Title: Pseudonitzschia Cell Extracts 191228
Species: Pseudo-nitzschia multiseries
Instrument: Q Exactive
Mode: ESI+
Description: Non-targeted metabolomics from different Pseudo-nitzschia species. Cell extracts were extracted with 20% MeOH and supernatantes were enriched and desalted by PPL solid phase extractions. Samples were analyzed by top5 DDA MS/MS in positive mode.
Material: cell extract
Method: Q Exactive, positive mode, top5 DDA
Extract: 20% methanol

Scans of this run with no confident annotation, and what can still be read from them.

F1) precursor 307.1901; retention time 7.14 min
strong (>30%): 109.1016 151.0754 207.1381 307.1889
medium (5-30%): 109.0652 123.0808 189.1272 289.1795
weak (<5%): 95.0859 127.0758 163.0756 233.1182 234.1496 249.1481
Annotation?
Ranked ion formulas (unconfirmed): C18H27O4+ (69% of fragment height). If C18H27O4+: peaks explained: 207.1381 C13H19O2+, 189.1272 C13H17O+, 151.0754 C9H11O2+, 123.0808 C8H11O+, 109.1016 C8H13+, 109.0652 C7H9O+. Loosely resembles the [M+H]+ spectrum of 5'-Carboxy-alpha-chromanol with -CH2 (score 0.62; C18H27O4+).

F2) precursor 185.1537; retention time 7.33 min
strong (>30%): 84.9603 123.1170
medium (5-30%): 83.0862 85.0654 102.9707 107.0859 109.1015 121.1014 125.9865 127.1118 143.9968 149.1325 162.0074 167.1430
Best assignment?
Neutral losses: H2O to 167.1430, 2 H2O to 149.1325. Fragments: 167.1430 C11H19O+, 149.1325 C11H17+, 123.1170 C9H15+, 109.1015 C8H13+. C11H21O2+; most likely C11H20O2 as [M+H]+. No structure assigned. Some main peaks are unassigned, so the spectrum may be mixed.

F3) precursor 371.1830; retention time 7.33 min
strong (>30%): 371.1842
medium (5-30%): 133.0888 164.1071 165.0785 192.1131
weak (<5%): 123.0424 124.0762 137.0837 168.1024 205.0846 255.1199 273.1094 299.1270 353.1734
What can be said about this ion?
Best ion formula, uncertain: C20H28NaO5+. This scan alone may not settle the call.
